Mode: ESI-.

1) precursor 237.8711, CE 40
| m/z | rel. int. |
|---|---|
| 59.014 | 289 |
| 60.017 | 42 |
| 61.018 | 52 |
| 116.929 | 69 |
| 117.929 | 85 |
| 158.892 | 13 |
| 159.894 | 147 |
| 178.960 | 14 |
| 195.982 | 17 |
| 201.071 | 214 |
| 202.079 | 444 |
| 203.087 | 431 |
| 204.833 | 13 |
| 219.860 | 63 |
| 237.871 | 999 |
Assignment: Precursor loses H2O to 219.860. RT = 7.3 min

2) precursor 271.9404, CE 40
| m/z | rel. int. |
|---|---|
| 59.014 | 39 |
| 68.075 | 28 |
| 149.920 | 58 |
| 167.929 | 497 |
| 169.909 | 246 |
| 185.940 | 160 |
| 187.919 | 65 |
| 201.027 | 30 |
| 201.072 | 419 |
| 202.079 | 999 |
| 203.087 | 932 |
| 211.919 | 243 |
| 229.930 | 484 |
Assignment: Precursor loses C2H2O to 229.930, C2H4O2 to 211.919, C3H2O3 to 185.940. RT = 7.3 min

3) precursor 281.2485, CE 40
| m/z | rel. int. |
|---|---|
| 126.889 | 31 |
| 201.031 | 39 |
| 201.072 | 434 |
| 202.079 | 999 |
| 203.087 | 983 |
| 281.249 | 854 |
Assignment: Ion formula C18H33O2-; adduct and structure open. Some main peaks are unassigned, so the spectrum may be mixed. RT = 7.3 min

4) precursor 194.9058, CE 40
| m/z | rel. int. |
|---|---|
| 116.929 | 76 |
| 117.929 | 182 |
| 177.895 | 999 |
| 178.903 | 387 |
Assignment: Likely inorganic or metal-containing ion. RT = 7.3 min

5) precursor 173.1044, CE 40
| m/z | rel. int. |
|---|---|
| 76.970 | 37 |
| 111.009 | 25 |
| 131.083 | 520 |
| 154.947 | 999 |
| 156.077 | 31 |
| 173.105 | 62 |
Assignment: [M-H]- of C6H14N4O2, probably Arginine, NC(N)=NCCCC(N)C(=O)O. Some main peaks are unassigned, so the spectrum may be mixed. The spectrum may be mixed. RT = 7.3 min

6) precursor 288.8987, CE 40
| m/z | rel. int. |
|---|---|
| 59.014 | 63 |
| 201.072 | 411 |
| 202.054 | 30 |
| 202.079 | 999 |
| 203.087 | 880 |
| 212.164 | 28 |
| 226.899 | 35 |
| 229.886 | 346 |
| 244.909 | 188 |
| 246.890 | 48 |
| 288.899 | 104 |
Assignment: Precursor loses CO2 to 244.909. Low-mass fragments fit 59.014 C2H3O2-. RT = 7.3 min

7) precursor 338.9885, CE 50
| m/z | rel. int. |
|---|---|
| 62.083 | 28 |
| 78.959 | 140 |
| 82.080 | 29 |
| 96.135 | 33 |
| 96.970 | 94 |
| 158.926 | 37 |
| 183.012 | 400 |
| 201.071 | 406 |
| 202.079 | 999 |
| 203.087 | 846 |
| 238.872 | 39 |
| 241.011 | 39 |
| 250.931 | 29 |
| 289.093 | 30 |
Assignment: Ion formula probably C6H13O12P2-. Some main peaks are unassigned, so the spectrum may be mixed. The spectrum may be mixed. RT = 7.3 min

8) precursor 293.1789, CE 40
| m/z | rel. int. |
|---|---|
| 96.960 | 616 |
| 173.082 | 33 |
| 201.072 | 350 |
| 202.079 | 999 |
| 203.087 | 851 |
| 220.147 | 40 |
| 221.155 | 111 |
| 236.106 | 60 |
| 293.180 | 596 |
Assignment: Reads as copper adduct ion (CuC14H32NO-). RT = 7.3 min

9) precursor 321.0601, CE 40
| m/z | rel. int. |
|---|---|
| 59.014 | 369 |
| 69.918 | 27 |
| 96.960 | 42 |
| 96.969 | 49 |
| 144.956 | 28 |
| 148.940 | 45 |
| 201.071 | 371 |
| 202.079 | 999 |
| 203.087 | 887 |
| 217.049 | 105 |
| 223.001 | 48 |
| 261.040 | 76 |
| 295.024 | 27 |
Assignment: Candidate ion formulas, none certain: C19H11ClFN2- 0.42. Low-mass fragments fit 59.014 C2H3O2-. RT = 7.3 min

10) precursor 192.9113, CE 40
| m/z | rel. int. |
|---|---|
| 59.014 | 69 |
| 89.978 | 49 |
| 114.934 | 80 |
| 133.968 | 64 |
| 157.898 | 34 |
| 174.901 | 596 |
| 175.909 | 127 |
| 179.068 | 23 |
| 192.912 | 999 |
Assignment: Likely inorganic or metal-containing ion. RT = 7.3 min

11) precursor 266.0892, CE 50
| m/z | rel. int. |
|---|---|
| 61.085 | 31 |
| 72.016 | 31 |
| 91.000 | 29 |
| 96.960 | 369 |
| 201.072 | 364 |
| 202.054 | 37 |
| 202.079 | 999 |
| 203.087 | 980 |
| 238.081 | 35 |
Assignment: Ion formula probably C10H12N5O4-. Some main peaks are unassigned, so the spectrum may be mixed. The spectrum may be mixed. RT = 7.3 min

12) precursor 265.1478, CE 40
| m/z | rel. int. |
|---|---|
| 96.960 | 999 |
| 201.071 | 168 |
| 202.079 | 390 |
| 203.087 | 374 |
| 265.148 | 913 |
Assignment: Likely Dodecyl sulfate, CCCCCCCCCCCCOS(=O)(=O)O or a close isomer (C12H26O4S, [M-H]-). Likely class: Organic sulfuric acids and derivatives. RT = 7.3 min.
Chance of each structure for C12H26O4S [M-H]-: Dodecyl sulfate, CCCCCCCCCCCCOS(=O)(=O)O: 0.84 | something else: 0.16
Peak assignments: 96.960 = HO4S- | 265.148 = C12H25O4S- precursor

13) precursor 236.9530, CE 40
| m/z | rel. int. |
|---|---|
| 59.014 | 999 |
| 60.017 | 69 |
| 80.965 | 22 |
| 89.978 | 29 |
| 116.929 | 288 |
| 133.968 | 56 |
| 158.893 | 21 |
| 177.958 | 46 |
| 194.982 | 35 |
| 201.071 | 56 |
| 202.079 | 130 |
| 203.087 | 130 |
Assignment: Candidate ion formulas, none certain: C6H5O6S2- 0.65. The first would be C6H6O6S2 as [M-H]-. The spectrum may be mixed. RT = 7.3 min

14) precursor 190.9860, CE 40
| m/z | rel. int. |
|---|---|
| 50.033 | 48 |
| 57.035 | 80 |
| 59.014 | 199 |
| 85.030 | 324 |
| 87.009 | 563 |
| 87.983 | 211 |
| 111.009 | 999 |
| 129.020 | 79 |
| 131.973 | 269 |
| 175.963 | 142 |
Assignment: Low-mass fragments fit 111.009 C5H3O3-, 87.009 C3H3O3-, 59.014 C2H3O2-. RT = 7.4 min

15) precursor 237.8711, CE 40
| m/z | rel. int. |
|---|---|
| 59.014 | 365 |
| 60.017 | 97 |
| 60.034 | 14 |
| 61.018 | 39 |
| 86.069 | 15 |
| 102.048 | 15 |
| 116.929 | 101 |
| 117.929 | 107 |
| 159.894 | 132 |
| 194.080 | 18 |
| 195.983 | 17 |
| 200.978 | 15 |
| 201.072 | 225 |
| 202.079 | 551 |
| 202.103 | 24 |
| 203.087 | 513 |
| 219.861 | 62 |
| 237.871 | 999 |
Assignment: Precursor loses H2O to 219.861. RT = 7.4 min

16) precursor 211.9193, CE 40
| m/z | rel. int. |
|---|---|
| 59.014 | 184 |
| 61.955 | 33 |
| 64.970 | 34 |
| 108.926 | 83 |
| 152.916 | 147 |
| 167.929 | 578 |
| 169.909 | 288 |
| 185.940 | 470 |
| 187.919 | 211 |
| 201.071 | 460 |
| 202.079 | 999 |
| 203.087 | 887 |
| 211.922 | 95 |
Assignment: Likely inorganic or metal-containing ion. RT = 7.4 min

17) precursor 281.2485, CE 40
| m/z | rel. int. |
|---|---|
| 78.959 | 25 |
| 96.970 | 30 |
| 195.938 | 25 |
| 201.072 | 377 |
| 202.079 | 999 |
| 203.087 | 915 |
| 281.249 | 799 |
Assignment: Ion formula C18H33O2-; adduct and structure open. Some main peaks are unassigned, so the spectrum may be mixed. RT = 7.4 min

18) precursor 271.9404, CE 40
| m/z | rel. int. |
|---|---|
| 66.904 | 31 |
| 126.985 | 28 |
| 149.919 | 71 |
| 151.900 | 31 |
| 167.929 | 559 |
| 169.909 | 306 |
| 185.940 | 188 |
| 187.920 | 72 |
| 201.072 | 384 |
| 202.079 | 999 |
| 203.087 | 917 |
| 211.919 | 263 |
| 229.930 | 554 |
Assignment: Precursor loses C2H2O to 229.930, C2H4O2 to 211.919, C3H2O3 to 185.940. RT = 7.4 min

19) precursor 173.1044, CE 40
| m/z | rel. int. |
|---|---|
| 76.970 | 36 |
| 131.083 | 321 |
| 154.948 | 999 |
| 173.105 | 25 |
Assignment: [M-H]- of C6H14N4O2, probably Arginine, NC(N)=NCCCC(N)C(=O)O. Some main peaks are unassigned, so the spectrum may be mixed. The spectrum may be mixed. RT = 7.4 min

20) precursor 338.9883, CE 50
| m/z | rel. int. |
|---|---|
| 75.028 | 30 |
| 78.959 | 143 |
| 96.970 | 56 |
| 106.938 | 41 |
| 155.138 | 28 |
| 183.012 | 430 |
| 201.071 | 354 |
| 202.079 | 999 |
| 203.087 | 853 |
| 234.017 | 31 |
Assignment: Ion formula probably C6H13O12P2-. Some main peaks are unassigned, so the spectrum may be mixed. The spectrum may be mixed. RT = 7.4 min

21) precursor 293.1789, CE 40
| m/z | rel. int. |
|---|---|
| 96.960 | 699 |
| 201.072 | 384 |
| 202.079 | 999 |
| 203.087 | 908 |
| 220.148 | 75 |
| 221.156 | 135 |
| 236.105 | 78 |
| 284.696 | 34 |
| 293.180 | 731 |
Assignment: Reads as copper adduct ion (CuC14H32NO-). RT = 7.4 min

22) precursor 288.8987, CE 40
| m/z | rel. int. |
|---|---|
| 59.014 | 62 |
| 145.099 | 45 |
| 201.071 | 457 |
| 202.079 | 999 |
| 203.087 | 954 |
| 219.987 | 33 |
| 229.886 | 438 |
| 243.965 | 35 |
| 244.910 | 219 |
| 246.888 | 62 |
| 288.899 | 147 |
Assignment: Precursor loses CO2 to 244.910. Low-mass fragments fit 59.014 C2H3O2-. RT = 7.4 min

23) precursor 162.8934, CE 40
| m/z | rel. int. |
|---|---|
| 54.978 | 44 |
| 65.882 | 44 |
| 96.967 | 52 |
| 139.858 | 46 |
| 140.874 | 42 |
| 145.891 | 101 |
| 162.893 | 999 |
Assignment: Likely inorganic or metal-containing ion. RT = 7.4 min

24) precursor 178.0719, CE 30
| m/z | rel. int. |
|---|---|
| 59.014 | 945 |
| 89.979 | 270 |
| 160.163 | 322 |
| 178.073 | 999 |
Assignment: C6H12NO5-; most likely C6H13NO5 as [M-H]-. No structure assigned. The spectrum may be mixed. RT = 7.4 min.
Chance of each structure for C6H13NO5 [M-H]-: Kanosamine, NC(C(O)C=O)C(O)C(O)CO: 0.14 | Glucosamine, NC1C(O)OC(CO)C(O)C1O: 0.05 | 6-iminohexane-1,2,3,4,5-pentol, N=CC(O)C(O)C(O)C(O)CO: 0.05 | something else: 0.76
Peak assignments: 59.014 = C2H3O2- | 178.073 = C6H12NO5- precursor

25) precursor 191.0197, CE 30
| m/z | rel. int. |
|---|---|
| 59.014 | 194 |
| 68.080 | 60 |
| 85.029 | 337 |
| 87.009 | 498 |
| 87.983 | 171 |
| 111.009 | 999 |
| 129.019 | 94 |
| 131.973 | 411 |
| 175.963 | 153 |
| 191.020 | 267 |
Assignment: [M-H]- of C6H8O7, probably Citric acid, O=C(O)CC(O)(CC(=O)O)C(=O)O. Likely class: Carboxylic acids and derivatives. The spectrum may be mixed. RT = 7.4 min.
Chance of each structure for C6H8O7 [M-H]-: Citric acid, O=C(O)CC(O)(CC(=O)O)C(=O)O: 0.90 | something else: 0.10
Peak assignments: 59.014 = C2H3O2- acetate or sugar cross-ring ion | 85.029 = C4H5O2- | 87.009 = C3H3O3- | 111.009 = C5H3O3- loss of CH4O4 | 129.019 = C5H5O4- loss of CH2O3 | 191.020 = C6H7O7- precursor

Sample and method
Acquired on: Thermo Orbitrap Exploris 120
Run type: pooled QC
This injection: chromatography: HILIC; Premier ZHILIC column (2.1 × 100 mm, 1.7 μm); material: Colon
Project: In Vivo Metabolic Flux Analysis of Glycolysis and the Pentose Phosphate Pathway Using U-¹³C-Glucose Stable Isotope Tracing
